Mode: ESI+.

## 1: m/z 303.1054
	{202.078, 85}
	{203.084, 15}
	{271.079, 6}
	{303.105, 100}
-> Tentative formulas, best first: C17H19O3S+ (score 0.09, explains 49%). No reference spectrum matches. Retention time: 1.1 min.

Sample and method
Listed for the study as a whole: Synechococcus, environmental samples
Instrument: Orbitrap Exploris 480
Preparation in this study: Seawater DOM extracted by PPL SPE, mixed with Synechococcus methanol extract, redissolved in 50% methanol. Hypersil Gold C18 column, water/acetonitrile with 0.1% formic acid gradient, Orbitrap Exploris 480, HESI positive mode, MS2 DDA.
Study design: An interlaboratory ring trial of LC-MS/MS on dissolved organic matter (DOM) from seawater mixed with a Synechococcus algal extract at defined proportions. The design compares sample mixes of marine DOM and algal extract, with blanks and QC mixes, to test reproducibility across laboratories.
Sample: method: Pos mode, MS2, Orbitrap Exploris 480, C18; material: marine DOM extract only
Title: DOM Interlab Ring Trial LCMS - Lab 26
Tags: LCMS, DOM, Algal, Interlab
